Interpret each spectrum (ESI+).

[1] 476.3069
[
89.060; 0.59 C4H9O2+
103.039; 0.04 C4H7O3+
131.070; 0.06 C6H11O3+
133.085; 0.61 C6H13O3+
134.091; 0.05
153.072; 0.03
177.113; 0.23 C8H17O4+
178.114; 0.03
180.055; 0.04
181.065; 0.06 C13H9O+
213.092; 0.77 C14H13O2+
214.091; 0.09
219.122; 0.03
221.140; 0.13
239.149; 0.04 C10H23O6+
265.162; 0.04
309.181; 0.03
314.951; 0.02
371.228; 0.05 C16H35O9+
415.247; 0.07
441.276; 0.04
459.278; 1.00
460.294; 0.12
461.277; 0.04
473.188; 0.02
473.266; 0.03
474.202; 0.04
476.308; 0.37 C20H46NO11+ precursor
]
Ion formula probably C20H46NO11+. Likely class: Organooxygen compounds. Observed at 174 s.

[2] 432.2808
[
87.044; 0.02
89.060; 0.39 C4H9O2+
90.064; 0.02
131.071; 0.02
133.086; 0.39 C6H13O3+
134.090; 0.02
175.096; 0.01
177.112; 0.19 C8H17O4+
178.117; 0.02
221.139; 0.08 C10H21O5+
222.142; 0.02
239.146; 0.01
265.162; 0.03
283.175; 0.02
309.196; 0.03
327.203; 0.04
371.228; 0.03
415.255; 1.00 C18H39O10+ loss of NH3
416.257; 0.16
417.261; 0.05
432.281; 0.26 C18H42NO10+ precursor
]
Likely Nonaethylene glycol, OCCOCCOCCOCCOCCOCCOCCOCCOCCO or a close isomer (C18H38O10, [M+NH4]+). Likely class: Organooxygen compounds. Observed at 175 s.
Structure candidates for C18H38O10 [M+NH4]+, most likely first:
Nonaethylene glycol, OCCOCCOCCOCCOCCOCCOCCOCCOCCO: 44%
something else: 56%

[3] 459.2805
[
87.046; 0.11
89.060; 0.64 C4H9O2+
90.063; 0.07
103.041; 0.06
103.075; 0.03
107.070; 0.03
131.069; 0.05
133.086; 1.00 C6H13O3+
134.088; 0.04
177.112; 0.57 C8H17O4+
178.112; 0.03
191.097; 0.05
207.126; 0.04
221.136; 0.12
235.123; 0.05
265.162; 0.04
266.171; 0.03
283.171; 0.03
309.185; 0.03
327.203; 0.07
328.206; 0.04
371.228; 0.07 C16H35O9+ loss of C4H8O2
397.219; 0.04
415.253; 0.17 C18H39O10+ loss of C2H4O
416.259; 0.05
441.277; 0.03
443.204; 0.05
459.283; 0.38 C20H43O11+ precursor
]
Likely decaethylene glycol, OCCOCCOCCOCCOCCOCCOCCOCCOCCOCCO or a close isomer (C20H42O11, [M+H]+). Likely class: Organooxygen compounds. Observed at 175 s.
Structure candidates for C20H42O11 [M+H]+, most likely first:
decaethylene glycol, OCCOCCOCCOCCOCCOCCOCCOCCOCCOCCO: 42%
something else: 58%

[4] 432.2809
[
87.044; 0.04 C4H7O2+
89.059; 0.42 C4H9O2+
90.063; 0.03
103.038; 0.13 C4H7O3+
104.041; 0.02
131.072; 0.02
133.085; 0.33 C6H13O3+
134.091; 0.05
175.101; 0.01
177.112; 0.17 C8H17O4+
178.118; 0.02
191.086; 0.01
207.118; 0.01
221.138; 0.07 C10H21O5+
222.139; 0.02
239.146; 0.02
265.168; 0.03
283.176; 0.03
309.197; 0.02
327.202; 0.05 C14H31O8+
371.228; 0.04 C16H35O9+ loss of C2H7NO
415.254; 1.00 C18H39O10+ loss of NH3
416.208; 0.01
416.258; 0.14
417.257; 0.03
429.237; 0.03
430.236; 0.02
432.282; 0.23 C18H42NO10+ precursor
]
Likely Nonaethylene glycol, OCCOCCOCCOCCOCCOCCOCCOCCOCCO or a close isomer (C18H38O10, [M+NH4]+). Likely class: Organooxygen compounds. Observed at 176 s.
Structure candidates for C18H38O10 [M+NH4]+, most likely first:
Nonaethylene glycol, OCCOCCOCCOCCOCCOCCOCCOCCOCCO: 43%
something else: 57%

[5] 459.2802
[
87.043; 0.06 C4H7O2+
89.060; 0.86 C4H9O2+ (*CCOCCO)
102.091; 0.02
103.040; 0.29 C4H7O3+
107.070; 0.03
133.086; 1.00 C6H13O3+ (*CCOCCOCCO)
147.064; 0.06
175.098; 0.02
177.112; 0.47 C8H17O4+ (*CCOCCOCCOCCO)
178.120; 0.06
191.089; 0.06
216.126; 0.03
221.139; 0.06 C10H21O5+ (*CCOCCOCCOCCOCCO)
222.135; 0.04
223.158; 0.02
235.119; 0.05
265.163; 0.04
279.147; 0.05
283.177; 0.04
323.164; 0.03
327.213; 0.04
355.228; 0.03
371.231; 0.04
397.215; 0.07
415.255; 0.10 C18H39O10+ loss of C2H4O
443.216; 0.17
444.206; 0.03
459.282; 0.63 C20H43O11+ precursor
]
Likely decaethylene glycol, OCCOCCOCCOCCOCCOCCOCCOCCOCCOCCO (C20H42O11, [M+H]+). Likely class: Organooxygen compounds. Observed at 177 s.
Structure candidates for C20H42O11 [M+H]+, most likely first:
decaethylene glycol, OCCOCCOCCOCCOCCOCCOCCOCCOCCOCCO: 75%
something else: 25%

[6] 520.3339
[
87.044; 0.05 C4H7O2+
89.060; 0.59 C4H9O2+
103.039; 0.11 C4H7O3+
133.086; 0.56 C6H13O3+
134.088; 0.04
147.068; 0.04
177.112; 0.45 C8H17O4+
178.111; 0.07
221.140; 0.09
239.152; 0.03
265.167; 0.06
283.176; 0.05 C12H27O7+
327.203; 0.04
353.219; 0.07
415.255; 0.11 C18H39O10+
459.280; 0.18 C20H43O11+ loss of C2H7NO
460.280; 0.06
473.270; 0.04
498.500; 0.05
503.307; 1.00 C22H47O12+ loss of NH3
504.311; 0.29
505.311; 0.08
507.494; 0.03
517.221; 0.12
517.294; 0.04
518.219; 0.08
518.321; 0.04
520.334; 0.82 C22H50NO12+ precursor
]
Likely undecaethylene glycol, OCCOCCOCCOCCOCCOCCOCCOCCOCCOCCOCCO or a close isomer (C22H46O12, [M+NH4]+). Likely class: Organooxygen compounds. Observed at 184 s.
Structure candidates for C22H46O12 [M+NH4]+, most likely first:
undecaethylene glycol, OCCOCCOCCOCCOCCOCCOCCOCCOCCOCCOCCO: 42%
something else: 58%

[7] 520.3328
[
87.045; 0.06
89.060; 0.51 C4H9O2+
103.039; 0.07 C4H7O3+
131.069; 0.03
133.086; 0.58 C6H13O3+
134.091; 0.04
154.066; 0.06
175.099; 0.08
177.112; 0.27 C8H17O4+
221.140; 0.14
265.165; 0.05 C12H25O6+
309.194; 0.05
311.204; 0.03
449.238; 0.03
451.487; 0.04
459.287; 0.06
473.261; 0.03
498.491; 0.05
498.995; 0.03
503.307; 1.00 C22H47O12+ loss of NH3
504.308; 0.31
505.315; 0.04
507.493; 0.04
517.224; 0.45
517.282; 0.03
518.231; 0.18
518.317; 0.17
520.333; 0.70 C22H50NO12+ precursor
]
Likely undecaethylene glycol, OCCOCCOCCOCCOCCOCCOCCOCCOCCOCCOCCO or a close isomer (C22H46O12, [M+NH4]+). Likely class: Organooxygen compounds. Observed at 185 s.
Structure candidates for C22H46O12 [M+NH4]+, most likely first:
undecaethylene glycol, OCCOCCOCCOCCOCCOCCOCCOCCOCCOCCOCCO: 41%
something else: 59%

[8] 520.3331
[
87.045; 0.02
89.059; 0.37 C4H9O2+
90.064; 0.03
103.039; 0.09 C4H7O3+
131.071; 0.02
133.086; 0.42 C6H13O3+
134.087; 0.03
135.101; 0.02
147.064; 0.04
175.094; 0.08
177.112; 0.19 C8H17O4+
221.139; 0.11 C10H21O5+
265.168; 0.04
297.114; 0.02
309.204; 0.03
327.211; 0.02
459.297; 0.06
473.263; 0.05
498.487; 0.05
503.307; 1.00 C22H47O12+ loss of NH3
504.311; 0.18
505.312; 0.04
507.502; 0.05
517.223; 0.39
518.225; 0.16
518.276; 0.04
518.319; 0.15
520.334; 0.49 C22H50NO12+ precursor
]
Likely undecaethylene glycol, OCCOCCOCCOCCOCCOCCOCCOCCOCCOCCOCCO or a close isomer (C22H46O12, [M+NH4]+). Likely class: Organooxygen compounds. Observed at 186 s.
Structure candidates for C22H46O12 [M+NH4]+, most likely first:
undecaethylene glycol, OCCOCCOCCOCCOCCOCCOCCOCCOCCOCCOCCO: 40%
something else: 60%

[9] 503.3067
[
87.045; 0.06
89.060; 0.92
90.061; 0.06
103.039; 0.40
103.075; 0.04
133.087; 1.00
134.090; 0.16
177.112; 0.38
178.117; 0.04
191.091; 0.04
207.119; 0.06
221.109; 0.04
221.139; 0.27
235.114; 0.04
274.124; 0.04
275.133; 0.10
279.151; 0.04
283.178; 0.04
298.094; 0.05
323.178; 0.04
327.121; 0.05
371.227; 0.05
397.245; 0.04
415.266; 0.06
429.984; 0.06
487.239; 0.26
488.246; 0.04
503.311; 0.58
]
Low-mass fragments fit 103.039 C4H7O3+, 89.060 C4H9O2+. No confident formula. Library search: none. Observed at 186 s.

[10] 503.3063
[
87.043; 0.18
89.060; 0.74 C4H9O2+
103.039; 0.99 C4H7O3+
103.074; 0.10
119.074; 0.07
131.070; 0.14 C6H11O3+
133.087; 1.00
147.065; 0.16 C6H11O4+
163.095; 0.06
177.091; 0.08 C11H13O2+
177.113; 0.50 C8H17O4+
178.118; 0.09
191.093; 0.21
192.095; 0.06
221.138; 0.24 C10H21O5+
235.120; 0.07
263.144; 0.05 C19H19O+
265.171; 0.06
275.131; 0.12
309.189; 0.10
327.127; 0.06
383.226; 0.05
441.235; 0.26
442.239; 0.11
459.274; 0.08
487.238; 0.37
488.246; 0.14
503.305; 0.49 C22H47O12+ precursor
]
Composition C22H47O12+; not identified further. Likely class: Organooxygen compounds. A better scan would help confirm this. Observed at 187 s.

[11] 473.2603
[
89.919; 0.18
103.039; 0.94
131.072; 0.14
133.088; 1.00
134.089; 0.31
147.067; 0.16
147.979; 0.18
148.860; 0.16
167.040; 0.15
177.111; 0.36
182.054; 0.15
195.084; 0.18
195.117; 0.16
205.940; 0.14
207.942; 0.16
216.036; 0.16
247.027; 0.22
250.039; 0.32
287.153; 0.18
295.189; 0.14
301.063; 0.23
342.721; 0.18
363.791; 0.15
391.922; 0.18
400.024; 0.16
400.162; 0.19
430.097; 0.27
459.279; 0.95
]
Ion formula probably C20H41O12+. Much of the strong signal is not assigned to this ion. Observed at 188 s.

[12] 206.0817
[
97.066; 0.04
113.059; 0.07 C6H9O2+ loss of C5H3NO
118.064; 0.33 C8H8N+ loss of C3H4O3
130.065; 0.65 C9H8N+ loss of C2H4O3
132.081; 0.30 C9H10N+ loss of C2H2O3
133.084; 0.05
137.014; 0.07
142.064; 0.04
144.081; 0.14 C10H10N+ loss of CH2O3
146.033; 0.06
146.058; 0.13
147.070; 0.07
160.075; 0.72 C10H10NO+ loss of CH2O2
160.998; 0.07
162.993; 0.06
163.115; 0.14
165.094; 0.04
171.060; 0.11
171.097; 0.08
181.115; 0.07
183.106; 0.04
188.071; 0.70 C11H10NO2+ loss of H2O
189.071; 0.10
206.081; 1.00 C11H12NO3+ precursor
]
Likely Indolelactic acid, O=C(O)C(O)Cc1c[nH]c2ccccc12 or a close isomer (C11H11NO3, [M+H]+). Likely class: Indoles and derivatives. Observed at 188 s.
Structure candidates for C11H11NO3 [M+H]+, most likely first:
Indolelactic acid, O=C(O)C(O)Cc1c[nH]c2ccccc12: 46%
something else: 54%

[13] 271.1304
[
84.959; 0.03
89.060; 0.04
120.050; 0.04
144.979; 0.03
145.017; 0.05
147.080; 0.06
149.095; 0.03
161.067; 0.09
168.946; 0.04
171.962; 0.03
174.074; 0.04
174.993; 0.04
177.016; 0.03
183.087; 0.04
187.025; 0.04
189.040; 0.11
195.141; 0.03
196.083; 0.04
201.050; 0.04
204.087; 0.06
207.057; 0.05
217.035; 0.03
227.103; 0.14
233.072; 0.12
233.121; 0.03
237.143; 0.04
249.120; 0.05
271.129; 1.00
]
Ion formula probably C15H20NaO3+. Observed at 191 s.

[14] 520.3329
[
87.044; 0.05 C4H7O2+
89.060; 0.52 C4H9O2+
90.063; 0.02
91.076; 0.02
103.039; 0.04 C4H7O3+
131.071; 0.02
133.086; 0.46 C6H13O3+
134.090; 0.04
147.065; 0.02
175.098; 0.02
177.113; 0.23 C8H17O4+
178.117; 0.02
221.139; 0.12 C10H21O5+
235.119; 0.02
265.163; 0.06
283.173; 0.02
309.194; 0.03
327.203; 0.02
353.213; 0.02
371.234; 0.01
415.249; 0.03
459.284; 0.03
503.308; 1.00 C22H47O12+ loss of NH3
504.311; 0.27
505.311; 0.05
517.285; 0.03
518.282; 0.02
520.334; 0.60 C22H50NO12+ precursor
]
Likely undecaethylene glycol, OCCOCCOCCOCCOCCOCCOCCOCCOCCOCCOCCO or a close isomer (C22H46O12, [M+NH4]+). Likely class: Organooxygen compounds. Observed at 192 s.
Structure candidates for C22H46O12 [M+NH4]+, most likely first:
undecaethylene glycol, OCCOCCOCCOCCOCCOCCOCCOCCOCCOCCOCCO: 43%
something else: 57%

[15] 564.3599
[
87.042; 0.05
89.060; 0.77 C4H9O2+
90.061; 0.05
103.037; 0.16
133.086; 0.54 C6H13O3+
134.091; 0.06
175.096; 0.07
177.112; 0.19 C8H17O4+
191.030; 0.05
219.127; 0.04
221.138; 0.15 C10H21O5+
239.082; 0.04
239.146; 0.12
265.158; 0.10 C19H21O+
309.178; 0.04
310.202; 0.07 C17H28NO4+
328.194; 0.04
397.239; 0.04
441.272; 0.04
459.297; 0.06
503.320; 0.07
547.334; 1.00 C24H51O13+ loss of NH3
548.337; 0.18
561.250; 0.46
561.308; 0.05
562.251; 0.19
562.348; 0.10
564.359; 0.83 C24H54NO13+ precursor
]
[M+NH4]+ of C24H50O13; best candidate, uncertain: dodecaethylene glycol, OCCOCCOCCOCCOCCOCCOCCOCCOCCOCCOCCOCCO. Likely class: Organooxygen compounds. Observed at 194 s.
Structure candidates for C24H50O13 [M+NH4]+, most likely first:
dodecaethylene glycol, OCCOCCOCCOCCOCCOCCOCCOCCOCCOCCOCCOCCO: 56%
something else: 44%

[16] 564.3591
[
86.097; 0.04
87.044; 0.04 C4H7O2+
89.060; 0.67 C4H9O2+
103.040; 0.12 C4H7O3+
132.102; 0.14
133.086; 0.61 C6H13O3+
173.127; 0.03
177.113; 0.32 C8H17O4+
178.117; 0.04
219.128; 0.05
221.138; 0.09
235.058; 0.04
235.119; 0.03
238.955; 0.03
265.165; 0.05 C12H25O6+
309.193; 0.05
323.397; 0.03
459.192; 0.03
459.274; 0.03
503.307; 0.06 C22H47O12+ loss of C2H7NO
517.287; 0.07
547.335; 1.00 C24H51O13+ loss of NH3
548.333; 0.28
549.340; 0.04
561.251; 0.40
562.255; 0.21
562.335; 0.13
564.362; 0.86 C24H54NO13+ precursor
]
[M+NH4]+ of C24H50O13; best candidate, uncertain: dodecaethylene glycol, OCCOCCOCCOCCOCCOCCOCCOCCOCCOCCOCCOCCO. Likely class: Organooxygen compounds. Observed at 195 s.
Structure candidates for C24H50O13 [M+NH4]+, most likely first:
dodecaethylene glycol, OCCOCCOCCOCCOCCOCCOCCOCCOCCOCCOCCOCCO: 57%
something else: 43%

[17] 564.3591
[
86.097; 0.07
87.043; 0.06
89.060; 0.70 C4H9O2+
103.041; 0.12
107.071; 0.05 C4H11O3+
132.102; 0.08
133.086; 0.56 C6H13O3+
134.096; 0.06
147.065; 0.05 C6H11O4+
175.101; 0.08
177.114; 0.22
178.117; 0.06
221.141; 0.05
265.165; 0.10 C12H25O6+
336.192; 0.05
339.134; 0.04
353.214; 0.07
503.311; 0.06
529.740; 0.05
547.235; 0.05
547.333; 1.00 C24H51O13+ loss of NH3
548.337; 0.22
549.345; 0.06
561.251; 0.29
561.311; 0.05
562.244; 0.10
562.342; 0.10
564.361; 0.82 C24H54NO13+ precursor
]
[M+NH4]+ of C24H50O13; best candidate, uncertain: dodecaethylene glycol, OCCOCCOCCOCCOCCOCCOCCOCCOCCOCCOCCOCCO. Likely class: Organooxygen compounds. Observed at 196 s.
Structure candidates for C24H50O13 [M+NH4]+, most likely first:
dodecaethylene glycol, OCCOCCOCCOCCOCCOCCOCCOCCOCCOCCOCCOCCO: 56%
something else: 44%

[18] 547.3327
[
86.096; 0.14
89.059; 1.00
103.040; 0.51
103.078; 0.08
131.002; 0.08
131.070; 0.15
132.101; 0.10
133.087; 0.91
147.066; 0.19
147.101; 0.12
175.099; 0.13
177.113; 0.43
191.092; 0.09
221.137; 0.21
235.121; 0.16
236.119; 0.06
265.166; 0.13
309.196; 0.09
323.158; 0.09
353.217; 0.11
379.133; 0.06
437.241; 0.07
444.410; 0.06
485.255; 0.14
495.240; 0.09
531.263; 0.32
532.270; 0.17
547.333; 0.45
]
Low-mass fragments fit 133.087 C6H13O3+, 89.059 C4H9O2+, 86.096 C5H12N+. No confident formula. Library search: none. Observed at 196 s.

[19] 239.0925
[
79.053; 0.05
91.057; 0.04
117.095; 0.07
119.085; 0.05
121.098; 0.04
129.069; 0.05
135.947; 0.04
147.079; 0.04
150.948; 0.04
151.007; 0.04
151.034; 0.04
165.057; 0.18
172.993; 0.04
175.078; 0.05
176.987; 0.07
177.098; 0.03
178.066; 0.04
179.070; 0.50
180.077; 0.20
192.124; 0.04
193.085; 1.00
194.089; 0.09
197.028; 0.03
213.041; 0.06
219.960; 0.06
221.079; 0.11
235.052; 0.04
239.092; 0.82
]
Composition C12H15O5+; not identified further. A better scan would help confirm this. Observed at 199 s.

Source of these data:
Species: Homo sapiens
Instrument: maXis 4G
Preparation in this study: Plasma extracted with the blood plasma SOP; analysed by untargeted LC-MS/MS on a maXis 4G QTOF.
Clinical group: healthy
Material: blood plasma
Study: Nobel twin study blood plasma
